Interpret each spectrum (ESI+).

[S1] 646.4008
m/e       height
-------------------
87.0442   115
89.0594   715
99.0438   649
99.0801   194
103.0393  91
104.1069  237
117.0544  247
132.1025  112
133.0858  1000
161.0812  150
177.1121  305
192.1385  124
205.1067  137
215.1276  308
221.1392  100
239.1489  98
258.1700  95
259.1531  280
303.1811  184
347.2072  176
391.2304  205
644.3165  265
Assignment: Low-mass fragments fit 117.0544 C5H9O3+, 104.1069 C5H14NO+, 89.0594 C4H9O2+. Possible markers: 104.1069 (choline), 89.0594 (polyethylene glycol unit). Eluted at 5.2 min.

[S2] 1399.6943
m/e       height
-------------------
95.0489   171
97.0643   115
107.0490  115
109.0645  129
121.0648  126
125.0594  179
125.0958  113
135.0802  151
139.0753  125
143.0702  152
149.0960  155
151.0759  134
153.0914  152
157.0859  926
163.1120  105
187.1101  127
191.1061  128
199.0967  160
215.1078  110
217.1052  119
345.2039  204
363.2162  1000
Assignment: Low-mass fragments fit 157.0859 C8H13O3+, 125.0594 C7H9O2+, 95.0489 C6H7O+. Eluted at 5.8 min.

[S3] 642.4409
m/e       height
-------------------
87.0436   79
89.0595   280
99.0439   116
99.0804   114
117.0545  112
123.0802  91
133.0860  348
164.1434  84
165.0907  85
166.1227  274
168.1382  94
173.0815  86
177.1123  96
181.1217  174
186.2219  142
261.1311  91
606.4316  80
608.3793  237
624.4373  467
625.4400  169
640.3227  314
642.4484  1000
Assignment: Low-mass fragments fit 166.1227 C10H16NO+, 99.0439 C5H7O2+, 89.0595 C4H9O2+. Possible markers: 89.0595 (polyethylene glycol unit). Eluted at 6.0 min.

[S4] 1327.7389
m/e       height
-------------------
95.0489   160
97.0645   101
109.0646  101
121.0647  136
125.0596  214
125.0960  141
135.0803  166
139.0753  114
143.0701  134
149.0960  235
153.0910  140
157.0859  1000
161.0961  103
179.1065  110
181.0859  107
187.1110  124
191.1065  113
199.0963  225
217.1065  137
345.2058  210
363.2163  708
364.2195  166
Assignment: Low-mass fragments fit 157.0859 C8H13O3+, 149.0960 C10H13O+, 125.0596 C7H9O2+. Eluted at 5.1 min.

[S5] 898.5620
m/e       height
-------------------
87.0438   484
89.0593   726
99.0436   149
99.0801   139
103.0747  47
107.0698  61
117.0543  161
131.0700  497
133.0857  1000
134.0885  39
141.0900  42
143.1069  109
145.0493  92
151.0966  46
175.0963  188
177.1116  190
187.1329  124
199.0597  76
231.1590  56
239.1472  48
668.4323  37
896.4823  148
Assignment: Ion C40H84NO20+, likely [M+NH4]+ of C40H80O20; structure open. Eluted at 5.3 min.

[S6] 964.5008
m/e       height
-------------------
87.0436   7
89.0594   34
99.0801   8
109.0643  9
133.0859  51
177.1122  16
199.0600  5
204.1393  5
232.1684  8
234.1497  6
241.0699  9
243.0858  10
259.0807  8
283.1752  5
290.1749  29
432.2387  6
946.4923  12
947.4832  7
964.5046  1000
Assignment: Mass differences fit H2O to 946.4923. Low-mass fragments fit 89.0594 C4H9O2+, 87.0436 C4H7O2+. Possible markers: 89.0594 (polyethylene glycol unit). Eluted at 5.3 min.

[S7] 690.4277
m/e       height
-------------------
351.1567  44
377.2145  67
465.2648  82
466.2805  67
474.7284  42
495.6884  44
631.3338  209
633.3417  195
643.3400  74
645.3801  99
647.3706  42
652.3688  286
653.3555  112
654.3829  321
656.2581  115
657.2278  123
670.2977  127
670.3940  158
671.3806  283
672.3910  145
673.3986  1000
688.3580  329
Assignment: Composition C31H64NO15+; not identified further. This scan alone may not settle the call. Some main peaks are unassigned, so the spectrum may be mixed. Eluted at 5.4 min.

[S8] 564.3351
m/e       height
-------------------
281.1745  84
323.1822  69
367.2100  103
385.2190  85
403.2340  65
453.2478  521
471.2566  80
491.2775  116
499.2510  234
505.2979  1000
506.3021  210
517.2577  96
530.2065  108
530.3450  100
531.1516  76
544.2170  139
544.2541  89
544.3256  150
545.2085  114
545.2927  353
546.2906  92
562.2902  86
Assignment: Tentative composition C27H50NO11+. This scan alone may not settle the call. Eluted at 5.4 min.

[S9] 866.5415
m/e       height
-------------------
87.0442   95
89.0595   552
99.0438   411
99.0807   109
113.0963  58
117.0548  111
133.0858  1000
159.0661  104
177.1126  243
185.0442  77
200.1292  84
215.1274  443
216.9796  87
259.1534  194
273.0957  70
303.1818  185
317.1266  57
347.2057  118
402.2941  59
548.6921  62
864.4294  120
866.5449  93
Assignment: Low-mass fragments fit 117.0548 C5H9O3+, 99.0807 C6H11O+, 89.0595 C4H9O2+. Possible markers: 89.0595 (polyethylene glycol unit). Eluted at 5.5 min.

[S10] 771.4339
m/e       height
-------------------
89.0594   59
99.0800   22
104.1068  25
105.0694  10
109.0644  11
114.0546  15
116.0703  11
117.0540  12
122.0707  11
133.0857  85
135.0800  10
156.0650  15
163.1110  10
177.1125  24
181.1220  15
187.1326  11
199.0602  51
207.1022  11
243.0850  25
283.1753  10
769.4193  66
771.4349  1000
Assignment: Ion C34H68NaO17+, likely [M+Na]+ of C34H68O17; structure open. Another ion of the same compound would help confirm this. Eluted at 5.1 min.

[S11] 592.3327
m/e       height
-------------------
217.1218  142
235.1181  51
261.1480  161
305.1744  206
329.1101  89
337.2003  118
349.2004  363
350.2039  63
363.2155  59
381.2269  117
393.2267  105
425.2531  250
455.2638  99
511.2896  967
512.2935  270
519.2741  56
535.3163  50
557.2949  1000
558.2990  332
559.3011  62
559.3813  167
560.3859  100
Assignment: Ion C28H50NO12+, likely [M+NH4]+ of C28H46O12; structure open. This scan alone may not settle the call. Eluted at 5.9 min.

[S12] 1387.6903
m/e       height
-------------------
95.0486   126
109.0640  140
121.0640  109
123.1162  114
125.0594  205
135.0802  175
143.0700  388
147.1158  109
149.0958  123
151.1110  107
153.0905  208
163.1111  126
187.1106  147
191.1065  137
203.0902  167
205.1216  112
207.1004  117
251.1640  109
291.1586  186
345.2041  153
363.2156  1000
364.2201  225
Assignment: Low-mass fragments fit 149.0958 C10H13O+, 143.0700 C7H11O3+, 135.0802 C9H11O+. Eluted at 5.7 min.

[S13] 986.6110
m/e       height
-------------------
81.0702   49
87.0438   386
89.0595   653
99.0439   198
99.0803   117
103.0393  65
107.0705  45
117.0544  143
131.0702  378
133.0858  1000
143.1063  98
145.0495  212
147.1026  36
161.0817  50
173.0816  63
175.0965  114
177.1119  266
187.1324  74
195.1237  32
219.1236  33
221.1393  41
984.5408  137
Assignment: Ion C44H92NO22+, likely [M+NH4]+ of C44H88O22; structure open. Eluted at 5.4 min.

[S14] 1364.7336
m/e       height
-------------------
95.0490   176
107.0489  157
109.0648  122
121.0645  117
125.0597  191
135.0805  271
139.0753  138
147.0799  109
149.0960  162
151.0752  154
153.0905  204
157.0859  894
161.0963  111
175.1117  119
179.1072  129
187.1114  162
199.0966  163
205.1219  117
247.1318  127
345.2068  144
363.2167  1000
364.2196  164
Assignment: Low-mass fragments fit 157.0859 C8H13O3+, 135.0805 C9H11O+, 125.0597 C7H9O2+. Eluted at 5.9 min.

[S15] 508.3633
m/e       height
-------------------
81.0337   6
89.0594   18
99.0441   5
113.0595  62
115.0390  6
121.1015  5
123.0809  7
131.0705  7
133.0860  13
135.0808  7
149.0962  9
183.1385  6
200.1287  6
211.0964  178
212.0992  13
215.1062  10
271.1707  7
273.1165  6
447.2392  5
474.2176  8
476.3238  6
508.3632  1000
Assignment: Tentative composition C29H50NO6+. This scan alone may not settle the call. Eluted at 5.6 min.

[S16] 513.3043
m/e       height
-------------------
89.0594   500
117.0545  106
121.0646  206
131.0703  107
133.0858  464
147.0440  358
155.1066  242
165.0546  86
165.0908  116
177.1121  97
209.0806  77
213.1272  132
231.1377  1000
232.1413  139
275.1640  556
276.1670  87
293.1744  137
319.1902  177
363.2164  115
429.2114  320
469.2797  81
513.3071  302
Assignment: Tentative composition C27H45O9+. Eluted at 6.1 min.

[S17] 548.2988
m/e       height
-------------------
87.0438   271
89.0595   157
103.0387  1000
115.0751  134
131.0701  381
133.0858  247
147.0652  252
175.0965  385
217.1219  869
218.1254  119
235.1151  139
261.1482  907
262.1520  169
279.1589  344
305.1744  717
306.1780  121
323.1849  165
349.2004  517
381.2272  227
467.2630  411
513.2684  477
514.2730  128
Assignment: Low-mass fragments fit 131.0701 C6H11O3+, 103.0387 C4H7O3+, 87.0438 C4H7O2+. Eluted at 5.8 min.

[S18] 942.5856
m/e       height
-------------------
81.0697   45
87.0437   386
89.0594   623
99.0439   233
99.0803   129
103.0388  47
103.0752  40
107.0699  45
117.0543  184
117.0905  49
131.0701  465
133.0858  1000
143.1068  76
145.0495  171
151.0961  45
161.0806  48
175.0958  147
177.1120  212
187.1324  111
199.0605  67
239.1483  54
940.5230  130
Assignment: Low-mass fragments fit 131.0701 C6H11O3+, 89.0594 C4H9O2+, 87.0437 C4H7O2+. Possible markers: 89.0594 (polyethylene glycol unit). Eluted at 5.3 min.

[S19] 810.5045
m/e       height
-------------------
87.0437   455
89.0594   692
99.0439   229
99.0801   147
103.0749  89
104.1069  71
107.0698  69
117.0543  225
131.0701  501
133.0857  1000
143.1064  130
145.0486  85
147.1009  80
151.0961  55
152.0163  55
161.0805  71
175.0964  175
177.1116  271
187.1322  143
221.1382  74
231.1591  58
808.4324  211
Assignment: Ion C36H76NO18+, likely [M+NH4]+ of C36H72O18; structure open. Eluted at 5.2 min.

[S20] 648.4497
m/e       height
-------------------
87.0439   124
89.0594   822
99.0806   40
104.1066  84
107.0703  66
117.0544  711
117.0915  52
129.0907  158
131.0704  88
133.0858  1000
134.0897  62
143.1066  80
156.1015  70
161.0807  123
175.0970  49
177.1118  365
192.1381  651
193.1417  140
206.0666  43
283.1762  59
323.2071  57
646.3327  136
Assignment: Tentative formulas, best first: C34H66NO8S+ 0.33; C37H62NO8+ 0.12. Low-mass fragments fit 129.0907 C7H13O2+, 117.0544 C5H9O3+, 89.0594 C4H9O2+. Possible markers: 89.0594 (polyethylene glycol unit). Eluted at 5.5 min.

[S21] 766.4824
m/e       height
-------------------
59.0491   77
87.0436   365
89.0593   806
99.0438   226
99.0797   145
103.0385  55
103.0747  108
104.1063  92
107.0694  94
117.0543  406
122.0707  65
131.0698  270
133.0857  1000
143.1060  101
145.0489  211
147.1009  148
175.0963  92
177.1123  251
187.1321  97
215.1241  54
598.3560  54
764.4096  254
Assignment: Ion C34H72NO17+, likely [M+NH4]+ of C34H68O17; structure open. Eluted at 5.1 min.

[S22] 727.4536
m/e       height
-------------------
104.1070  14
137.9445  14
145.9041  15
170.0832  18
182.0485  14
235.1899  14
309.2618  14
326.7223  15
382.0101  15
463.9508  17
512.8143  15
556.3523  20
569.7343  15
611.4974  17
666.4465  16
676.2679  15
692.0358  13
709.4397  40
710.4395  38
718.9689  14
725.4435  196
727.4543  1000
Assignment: Tentative composition C41H63N2O9+. This scan alone may not settle the call. Eluted at 5.9 min.

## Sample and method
Organism: Ostreopsis
Instrument: LTQ Orbitrap Elite
Study design: Non-targeted LC-MS/MS of the exometabolome of an Ostreopsis dinoflagellate culture. Supernatant was extracted on PPL cartridges at pH 2 and pH 8 and compared with blanks and a palytoxin standard.
Sample: material: culture supernatant; extract: PPL solid phase extraction at pH 2; method: HCD 25 fragmentation
Study: Non-targted LC-MS/MS of Ostreopsis exometabolome from culture PPL extracts and PLTX standard
